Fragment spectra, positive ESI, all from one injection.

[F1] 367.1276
Very strong: m/z 321.121 [C19H17N2O3+ (loss of CH2O2)]
Medium: m/z 163.031 189.040 225.069 233.070 [C15H9N2O+ (loss of C5H10O4)] 251.078 [C12H13NO5+•] 277.095 278.103 [C14H16NO5+ (loss of C6H3N)] 322.127
Weak: m/z 181.041 323.134
Result: Tentative composition C20H19N2O5+. This scan alone may not settle the call. Estimated probability 0.90. Elutes at 2.1 min.

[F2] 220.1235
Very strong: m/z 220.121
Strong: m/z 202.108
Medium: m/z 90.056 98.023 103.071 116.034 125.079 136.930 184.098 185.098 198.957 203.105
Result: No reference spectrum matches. Formula: undetermined. Elutes at 0.9 min.

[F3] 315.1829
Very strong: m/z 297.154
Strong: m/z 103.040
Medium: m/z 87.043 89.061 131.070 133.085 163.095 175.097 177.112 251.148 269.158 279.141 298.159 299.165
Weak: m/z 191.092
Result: Probably not a sample metabolite as such: magnesium adduct ion, MgC15H31O3S+. Estimated probability 0.50. Elutes at 2.2 min.

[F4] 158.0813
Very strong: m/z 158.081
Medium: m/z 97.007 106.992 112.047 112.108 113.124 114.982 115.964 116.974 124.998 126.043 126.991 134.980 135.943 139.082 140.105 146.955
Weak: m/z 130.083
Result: Composition C7H12NO3+; not identified further. This scan alone may not settle the call. Elutes at 0.6 min.

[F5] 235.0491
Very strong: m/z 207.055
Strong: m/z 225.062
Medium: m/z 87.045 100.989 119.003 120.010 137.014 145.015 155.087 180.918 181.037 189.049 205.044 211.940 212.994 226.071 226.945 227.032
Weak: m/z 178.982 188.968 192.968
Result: Reads as metal adduct ion. This scan alone may not settle the call. Estimated probability 0.84. Elutes at 0.5 min.

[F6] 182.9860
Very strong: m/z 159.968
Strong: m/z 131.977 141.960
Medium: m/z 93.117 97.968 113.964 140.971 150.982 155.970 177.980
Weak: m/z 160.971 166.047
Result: Reads as inorganic or metal-containing ion. Estimated probability 0.80. Elutes at 1.2 min.

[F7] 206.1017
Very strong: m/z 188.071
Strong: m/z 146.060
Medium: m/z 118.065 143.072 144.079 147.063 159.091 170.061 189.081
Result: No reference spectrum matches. Formula: undetermined. Small ions: 118.065 C8H8N+. Elutes at 1.5 min.

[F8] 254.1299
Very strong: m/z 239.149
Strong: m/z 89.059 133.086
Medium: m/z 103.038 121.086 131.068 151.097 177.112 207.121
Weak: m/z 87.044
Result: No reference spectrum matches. Formula: undetermined. Elutes at 1.8 min.

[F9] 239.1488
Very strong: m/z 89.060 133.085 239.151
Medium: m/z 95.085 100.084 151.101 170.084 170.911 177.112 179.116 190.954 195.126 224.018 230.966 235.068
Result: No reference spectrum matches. Tentative formulas, best first: C10H23O6+ (47% of fragment height). The first would be C10H22O6 as [M+H]+. Assuming C10H23O6+: assigned ions: 177.112 C8H17O4+, 133.085 C6H13O3+, 95.085 C7H11+, 89.060 C4H9O2+. Elutes at 1.7 min.

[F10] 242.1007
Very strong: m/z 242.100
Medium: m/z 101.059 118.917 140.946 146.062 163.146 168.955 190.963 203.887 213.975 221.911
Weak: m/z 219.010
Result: Tentative composition C9H17NNaO5+. This scan alone may not settle the call. Elutes at 0.9 min.

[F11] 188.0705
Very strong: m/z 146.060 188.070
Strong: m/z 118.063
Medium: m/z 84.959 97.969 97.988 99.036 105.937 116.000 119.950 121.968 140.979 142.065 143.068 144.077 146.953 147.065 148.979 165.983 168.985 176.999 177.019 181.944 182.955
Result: Composition C11H10NO2+; not identified further. Elutes at 1.5 min.

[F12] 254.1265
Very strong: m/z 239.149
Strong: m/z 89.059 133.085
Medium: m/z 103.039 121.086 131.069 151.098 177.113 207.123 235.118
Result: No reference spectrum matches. Formula: undetermined. Small ions: 121.086 C5H13O3+, 103.039 C4H7O3+, 89.059 C4H9O2+. Commonly read as 89.059 (polyethylene glycol unit), though other structures fit. Elutes at 1.8 min.

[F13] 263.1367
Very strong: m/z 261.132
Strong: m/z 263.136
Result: Tentative composition C12H20N2NaO3+. Another ion of the same compound would help confirm this. Elutes at 1.8 min.

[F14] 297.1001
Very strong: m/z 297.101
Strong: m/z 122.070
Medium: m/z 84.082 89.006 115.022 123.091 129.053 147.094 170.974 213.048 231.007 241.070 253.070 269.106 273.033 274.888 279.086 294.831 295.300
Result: Tentative composition C12H17N4O3S+. This scan alone may not settle the call. Elutes at 0.6 min.

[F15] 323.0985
Very strong: m/z 277.095 [C10H18N2O5P+ (loss of CH2O2)]
Strong: m/z 251.075
Medium: m/z 145.017 149.021 163.028 207.057 233.075 234.072 [C5H17NO7P+ (loss of C6H3N)] 241.022 [C5H10N2O7P+ (loss of C6H10)] 243.140 253.078 278.095 291.072 [C10H16N2O6P+ (loss of CH4O)] 295.110 323.097 [precursor]
Weak: m/z 296.120 301.914
Result: Tentative composition C11H20N2O7P+. This scan alone may not settle the call. Estimated probability 0.71. Elutes at 1.8 min.
Chance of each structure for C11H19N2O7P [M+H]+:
- CC(C)(C)c1onc(OCP(=O)(O)O)c1CC(N)C(=O)O 0.27
- not listed 0.73

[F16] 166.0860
Very strong: m/z 120.081 [C8H10N+ phenylalanine immonium]
Medium: m/z 84.959 137.983 162.004 166.089
Weak: m/z 121.086 164.072
Result: [M+H]+ of C9H11NO2, probably Phenylalanine, NC(Cc1ccccc1)C(=O)O. This scan alone may not settle the call. Estimated probability 0.81. Elutes at 0.6 min.
Chance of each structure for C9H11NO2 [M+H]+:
- Phenylalanine, NC(Cc1ccccc1)C(=O)O 0.81
- not listed 0.19

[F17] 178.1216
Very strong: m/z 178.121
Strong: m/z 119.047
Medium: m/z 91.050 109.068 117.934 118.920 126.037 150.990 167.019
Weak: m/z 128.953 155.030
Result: Tentative composition C11H16NO+. Elutes at 1.9 min.

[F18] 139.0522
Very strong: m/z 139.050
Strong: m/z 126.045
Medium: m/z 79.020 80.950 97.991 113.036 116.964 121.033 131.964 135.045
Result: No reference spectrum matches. Tentative formulas, best first: C4H12O3P+ (38% of fragment height). Elutes at 1.8 min.

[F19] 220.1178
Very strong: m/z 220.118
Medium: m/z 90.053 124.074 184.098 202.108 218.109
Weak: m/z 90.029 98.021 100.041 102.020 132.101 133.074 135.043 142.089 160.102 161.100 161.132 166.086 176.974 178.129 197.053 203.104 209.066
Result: Composition C9H18NO5+; not identified further. This scan alone may not settle the call. Elutes at 0.8 min.

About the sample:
Sample origin: Homo sapiens
Instrument: maXis
Study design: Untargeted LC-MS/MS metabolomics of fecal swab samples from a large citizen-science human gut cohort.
Clinical group: unhealthy (not otherwise specified)
Material: feces
Extract: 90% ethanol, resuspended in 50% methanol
Data set: AmericanGut3K dataset
Accession: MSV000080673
